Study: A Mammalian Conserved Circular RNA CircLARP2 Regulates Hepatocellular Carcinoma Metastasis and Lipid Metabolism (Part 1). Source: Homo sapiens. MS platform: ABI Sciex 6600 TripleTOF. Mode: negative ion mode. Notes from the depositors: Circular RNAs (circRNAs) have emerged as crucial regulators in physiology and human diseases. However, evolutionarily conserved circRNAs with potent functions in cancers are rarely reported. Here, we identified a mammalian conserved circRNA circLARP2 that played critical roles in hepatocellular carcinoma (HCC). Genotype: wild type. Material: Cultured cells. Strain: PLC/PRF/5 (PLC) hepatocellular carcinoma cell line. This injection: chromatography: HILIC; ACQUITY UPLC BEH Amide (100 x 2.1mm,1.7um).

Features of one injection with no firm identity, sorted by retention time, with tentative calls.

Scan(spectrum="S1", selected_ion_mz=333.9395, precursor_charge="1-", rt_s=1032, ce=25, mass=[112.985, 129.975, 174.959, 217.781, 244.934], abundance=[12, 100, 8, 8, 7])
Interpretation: Reads as inorganic or metal-containing ion. Estimated probability 0.80.

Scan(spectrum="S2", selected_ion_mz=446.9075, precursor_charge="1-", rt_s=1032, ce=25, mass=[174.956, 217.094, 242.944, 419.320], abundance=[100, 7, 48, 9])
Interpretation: Reads as inorganic or metal-containing ion. Estimated probability 0.65.

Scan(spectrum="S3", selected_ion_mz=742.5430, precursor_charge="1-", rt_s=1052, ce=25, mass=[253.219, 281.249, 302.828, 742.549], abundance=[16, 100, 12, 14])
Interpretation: Ion formula probably C41H77NO8P-. A better scan would help confirm this. Estimated probability 0.78.
Peak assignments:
  253.219 C16H29O2-
  281.249 C18H33O2-
  742.549 precursor

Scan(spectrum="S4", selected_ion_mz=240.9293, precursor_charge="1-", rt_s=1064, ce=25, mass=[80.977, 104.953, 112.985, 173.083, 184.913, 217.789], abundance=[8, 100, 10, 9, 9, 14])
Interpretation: Reads as inorganic or metal-containing ion. Estimated probability 0.65.

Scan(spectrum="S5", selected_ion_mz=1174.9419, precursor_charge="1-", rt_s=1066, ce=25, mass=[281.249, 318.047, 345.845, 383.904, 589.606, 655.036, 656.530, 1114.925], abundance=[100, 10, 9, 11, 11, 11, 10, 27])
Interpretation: Composition C70H129NO10P-; not identified further. A better scan would help confirm this. Estimated probability 0.92.
Chance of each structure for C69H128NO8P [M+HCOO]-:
  CCCCCC=CCC=CCC=CCCCCC(=O)NCCOP(=O)(O)OCC(COC=CCCCCCCCCCCCCCCCCCCCCCCCCCC)OC(=O)CCCCCCCC=CCCCCCCCC 0.07
  CCCCCC=CCC=CCC=CCCCCC(=O)NCCOP(=O)(O)OCC(COC=CCCCCCCCCCCCCCCCCCCCCCCCCCC)OC(=O)CCCCCCCCCC=CCCCCCC 0.03
  something else 0.90
Peak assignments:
  281.249 C18H33O2-

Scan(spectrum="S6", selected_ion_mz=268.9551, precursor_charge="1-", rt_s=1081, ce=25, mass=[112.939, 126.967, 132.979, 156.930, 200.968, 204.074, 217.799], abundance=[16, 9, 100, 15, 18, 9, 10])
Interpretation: Reads as inorganic or metal-containing ion. Estimated probability 0.80.

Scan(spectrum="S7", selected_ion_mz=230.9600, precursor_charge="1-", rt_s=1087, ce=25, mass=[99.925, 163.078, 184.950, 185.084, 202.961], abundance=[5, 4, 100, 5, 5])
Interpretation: Reads as inorganic or metal-containing ion. Estimated probability 0.65.

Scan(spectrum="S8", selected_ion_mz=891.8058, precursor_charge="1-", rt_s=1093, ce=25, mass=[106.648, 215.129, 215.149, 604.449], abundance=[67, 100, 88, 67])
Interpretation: Ion formula probably C56H107O7-. Much of the strong signal is not assigned to this ion.

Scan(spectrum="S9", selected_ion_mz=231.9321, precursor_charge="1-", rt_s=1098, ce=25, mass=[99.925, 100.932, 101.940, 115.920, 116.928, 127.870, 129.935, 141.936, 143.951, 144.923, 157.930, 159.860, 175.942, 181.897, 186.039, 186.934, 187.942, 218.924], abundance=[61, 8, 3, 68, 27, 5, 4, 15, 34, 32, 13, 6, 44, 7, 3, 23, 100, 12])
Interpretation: Reads as inorganic or metal-containing ion. Estimated probability 0.80.

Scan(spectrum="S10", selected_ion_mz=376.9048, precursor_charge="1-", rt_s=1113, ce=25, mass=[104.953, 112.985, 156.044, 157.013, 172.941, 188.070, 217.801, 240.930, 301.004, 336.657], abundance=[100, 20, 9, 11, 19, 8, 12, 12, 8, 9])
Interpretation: Reads as inorganic or metal-containing ion. Estimated probability 0.80. The spectrum may be mixed.

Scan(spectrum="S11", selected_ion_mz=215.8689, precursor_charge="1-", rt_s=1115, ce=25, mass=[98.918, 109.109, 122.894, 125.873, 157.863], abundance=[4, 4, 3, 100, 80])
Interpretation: Reads as inorganic or metal-containing ion. Estimated probability 0.80.

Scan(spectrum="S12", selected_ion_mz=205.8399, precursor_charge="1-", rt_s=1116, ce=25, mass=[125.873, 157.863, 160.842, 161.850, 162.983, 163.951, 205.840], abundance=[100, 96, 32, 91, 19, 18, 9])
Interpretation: Reads as inorganic or metal-containing ion. Estimated probability 0.80.

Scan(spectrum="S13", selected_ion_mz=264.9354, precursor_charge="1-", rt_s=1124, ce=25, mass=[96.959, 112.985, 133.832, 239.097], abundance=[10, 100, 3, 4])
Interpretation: Reads as inorganic or metal-containing ion. Estimated probability 0.65. The spectrum may be mixed.

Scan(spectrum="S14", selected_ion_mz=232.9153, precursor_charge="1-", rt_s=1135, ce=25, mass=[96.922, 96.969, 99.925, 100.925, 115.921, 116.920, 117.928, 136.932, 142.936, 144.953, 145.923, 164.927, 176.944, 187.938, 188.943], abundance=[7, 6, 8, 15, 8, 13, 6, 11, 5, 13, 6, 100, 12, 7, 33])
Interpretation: Reads as inorganic or metal-containing ion. Estimated probability 0.80. The spectrum may be mixed.

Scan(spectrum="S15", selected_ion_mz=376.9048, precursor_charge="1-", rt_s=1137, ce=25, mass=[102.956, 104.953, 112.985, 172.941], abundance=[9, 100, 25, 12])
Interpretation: Reads as inorganic or metal-containing ion. Estimated probability 0.80. The spectrum may be mixed.

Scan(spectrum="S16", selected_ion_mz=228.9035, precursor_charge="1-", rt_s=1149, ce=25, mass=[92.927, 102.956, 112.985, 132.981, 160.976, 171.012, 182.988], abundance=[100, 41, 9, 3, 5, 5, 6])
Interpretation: Reads as inorganic or metal-containing ion. Estimated probability 0.80.

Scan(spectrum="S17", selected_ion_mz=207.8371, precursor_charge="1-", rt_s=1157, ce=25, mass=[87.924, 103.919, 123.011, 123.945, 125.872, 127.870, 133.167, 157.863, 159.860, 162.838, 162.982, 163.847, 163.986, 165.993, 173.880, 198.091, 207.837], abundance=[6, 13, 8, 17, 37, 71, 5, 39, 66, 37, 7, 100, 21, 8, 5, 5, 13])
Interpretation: Reads as inorganic or metal-containing ion. Estimated probability 0.80.

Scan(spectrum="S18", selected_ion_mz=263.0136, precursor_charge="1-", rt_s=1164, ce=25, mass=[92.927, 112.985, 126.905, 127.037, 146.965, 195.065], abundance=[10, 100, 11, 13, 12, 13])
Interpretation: Reads as inorganic or metal-containing ion. Estimated probability 0.80.

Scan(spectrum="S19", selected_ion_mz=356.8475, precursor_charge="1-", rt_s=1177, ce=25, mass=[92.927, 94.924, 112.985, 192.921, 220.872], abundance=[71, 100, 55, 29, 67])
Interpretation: Reads as inorganic or metal-containing ion. Estimated probability 0.65. The spectrum may be mixed.

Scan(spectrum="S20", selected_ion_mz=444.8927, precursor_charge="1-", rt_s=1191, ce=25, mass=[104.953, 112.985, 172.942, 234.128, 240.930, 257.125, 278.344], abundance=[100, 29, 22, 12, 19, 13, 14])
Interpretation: Reads as inorganic or metal-containing ion. Estimated probability 0.80.

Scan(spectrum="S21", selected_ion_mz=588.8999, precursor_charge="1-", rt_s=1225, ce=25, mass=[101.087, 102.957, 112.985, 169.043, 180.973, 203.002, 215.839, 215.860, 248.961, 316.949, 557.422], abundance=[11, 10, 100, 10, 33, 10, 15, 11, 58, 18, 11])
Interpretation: Reads as inorganic or metal-containing ion. Estimated probability 0.80.

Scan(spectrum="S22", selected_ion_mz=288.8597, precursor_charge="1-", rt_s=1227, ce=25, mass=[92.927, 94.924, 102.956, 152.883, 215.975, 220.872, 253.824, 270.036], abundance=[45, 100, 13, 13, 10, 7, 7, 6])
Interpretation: Reads as inorganic or metal-containing ion. Estimated probability 0.80. The spectrum may be mixed.

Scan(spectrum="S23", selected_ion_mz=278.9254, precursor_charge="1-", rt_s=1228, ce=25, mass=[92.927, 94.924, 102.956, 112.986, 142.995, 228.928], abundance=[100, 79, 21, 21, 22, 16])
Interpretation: Reads as inorganic or metal-containing ion. Estimated probability 0.80. The spectrum may be mixed.

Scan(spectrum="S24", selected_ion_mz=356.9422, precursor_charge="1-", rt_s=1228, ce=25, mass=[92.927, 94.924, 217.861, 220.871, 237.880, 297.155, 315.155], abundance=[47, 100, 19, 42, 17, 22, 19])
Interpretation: Reads as inorganic or metal-containing ion. Estimated probability 0.65. The spectrum may be mixed.

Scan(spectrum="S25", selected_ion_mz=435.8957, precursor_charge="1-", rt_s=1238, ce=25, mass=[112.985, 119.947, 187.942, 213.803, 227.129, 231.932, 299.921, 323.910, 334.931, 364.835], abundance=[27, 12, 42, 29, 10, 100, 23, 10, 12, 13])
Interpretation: Reads as inorganic or metal-containing ion. Estimated probability 0.80.
